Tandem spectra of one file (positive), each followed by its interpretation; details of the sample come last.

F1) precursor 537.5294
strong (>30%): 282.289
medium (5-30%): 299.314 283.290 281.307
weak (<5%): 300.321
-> Tentative composition C34H69N2O2+. Some main peaks are unassigned, so the spectrum may be mixed. RT 11.8 min.

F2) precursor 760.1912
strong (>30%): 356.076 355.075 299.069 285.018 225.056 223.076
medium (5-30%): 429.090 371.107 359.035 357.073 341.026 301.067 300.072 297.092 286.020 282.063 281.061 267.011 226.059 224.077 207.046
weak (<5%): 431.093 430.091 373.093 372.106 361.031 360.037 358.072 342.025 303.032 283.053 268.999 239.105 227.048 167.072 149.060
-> Reads as siloxane background ion. A better scan would help confirm this. Confidence 0.92. RT 11.8 min.

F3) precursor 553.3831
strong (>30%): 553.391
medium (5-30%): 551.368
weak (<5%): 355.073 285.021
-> Reads as siloxane background ion. A better scan would help confirm this. Confidence 0.93. RT 11.0 min.

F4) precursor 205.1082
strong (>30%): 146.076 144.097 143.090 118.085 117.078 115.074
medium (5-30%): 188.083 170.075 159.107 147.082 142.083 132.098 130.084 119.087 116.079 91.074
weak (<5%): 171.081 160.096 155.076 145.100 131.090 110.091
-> Reads as calcium adduct ion (CaC6H19N3O2+). A better scan would help confirm this. Confidence 0.60. RT 1.1 min.

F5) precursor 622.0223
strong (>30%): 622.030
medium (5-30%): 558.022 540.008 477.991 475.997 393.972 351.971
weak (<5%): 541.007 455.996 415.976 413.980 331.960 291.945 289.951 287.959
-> Reads as inorganic or metal-containing ion. A better scan would help confirm this. Confidence 0.68. RT 8.6 min.

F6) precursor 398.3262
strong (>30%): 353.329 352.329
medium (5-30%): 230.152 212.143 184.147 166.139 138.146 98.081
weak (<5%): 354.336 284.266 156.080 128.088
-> Tentative composition C23H44NO4+. A better scan would help confirm this. Some main peaks are unassigned, so the spectrum may be mixed. RT 7.3 min.

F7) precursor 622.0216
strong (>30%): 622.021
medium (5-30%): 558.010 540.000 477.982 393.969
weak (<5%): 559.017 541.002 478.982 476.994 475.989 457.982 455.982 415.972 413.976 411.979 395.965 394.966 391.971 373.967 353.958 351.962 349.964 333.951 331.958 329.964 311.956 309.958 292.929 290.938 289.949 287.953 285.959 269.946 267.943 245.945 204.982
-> Reads as inorganic or metal-containing ion. A better scan would help confirm this. Confidence 0.74. RT 14.0 min.

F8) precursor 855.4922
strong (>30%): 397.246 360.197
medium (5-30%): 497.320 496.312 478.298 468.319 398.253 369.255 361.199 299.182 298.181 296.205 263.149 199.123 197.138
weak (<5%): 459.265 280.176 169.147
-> Ion C43H67N8O10+, likely [M+H]+ of C43H66N8O10; structure open. Confidence 0.72. RT 3.9 min.
Ranked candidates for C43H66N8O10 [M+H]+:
  CC(C)C(NC(=O)C(NC(=O)C1CCCN1C(=O)C(N)C(C)O)C(C)C)C(=O)NC(C(=O)N1CCCC1C(=O)N1CCCC1C(=O)NC(Cc1ccccc1)C(=O)O)C(C)C, p=0.16
  none of these, p=0.84
Peak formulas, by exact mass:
  199.123 = C13H15N2+

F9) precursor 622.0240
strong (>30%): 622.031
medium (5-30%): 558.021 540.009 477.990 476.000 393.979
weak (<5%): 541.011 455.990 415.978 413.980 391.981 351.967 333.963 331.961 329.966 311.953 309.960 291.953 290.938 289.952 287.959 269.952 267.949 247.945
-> Reads as inorganic or metal-containing ion. A better scan would help confirm this. Confidence 0.76. RT 5.5 min.

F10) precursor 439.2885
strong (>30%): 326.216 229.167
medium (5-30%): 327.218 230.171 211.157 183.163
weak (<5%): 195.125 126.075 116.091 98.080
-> Ion C22H39N4O5+, likely [M+H]+ of C22H38N4O5; structure open. A better scan would help confirm this. Confidence 0.72. RT 3.0 min.
Ranked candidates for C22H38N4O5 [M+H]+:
  CC(C)CC(N)C(=O)N1CCCC1C(=O)N1CCCC1C(=O)NC(CC(C)C)C(=O)O, p=0.09
  CCC(C)C(N)C(=O)N1CCCC1C(=O)N1CCCC1C(=O)NC(CC(C)C)C(=O)O (in silico), p=0.05
  CCC(C)C(N)C(=O)N1CCCC1C(=O)N1CCCC1C(=O)NC(C(=O)O)C(C)CC (in silico), p=0.04
  CCC(C)C(NC(=O)C1CCCN1C(=O)C1CCCN1C(=O)C(N)CC(C)C)C(=O)O (in silico), p=0.03
  none of these, p=0.79
Peak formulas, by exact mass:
  211.157 = C10H19N4O+
  229.167 = C10H21N4O2+
  326.216 = C21H28NO2+

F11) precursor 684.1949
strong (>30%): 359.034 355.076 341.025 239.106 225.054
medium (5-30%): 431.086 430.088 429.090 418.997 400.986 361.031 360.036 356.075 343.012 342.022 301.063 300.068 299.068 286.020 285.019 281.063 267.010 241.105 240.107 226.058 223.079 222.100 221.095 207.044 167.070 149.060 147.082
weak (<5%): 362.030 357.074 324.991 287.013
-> Reads as siloxane background ion. A better scan would help confirm this. Confidence 0.83. RT 12.7 min.

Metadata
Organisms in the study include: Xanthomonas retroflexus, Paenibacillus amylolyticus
Acquired on: microTOF LC
Preparation in this study: Agar plugs extracted with methanol, butanol and ethyl acetate, pooled, dried and redissolved in 20% methanol. Kinetex C18 column, water/acetonitrile with formic acid gradient, micrOTOF-Q II, positive ESI, data-dependent MS/MS.
Extract: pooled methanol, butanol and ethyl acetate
Time: 48 h
Medium: 50% tryptic soy agar
Study: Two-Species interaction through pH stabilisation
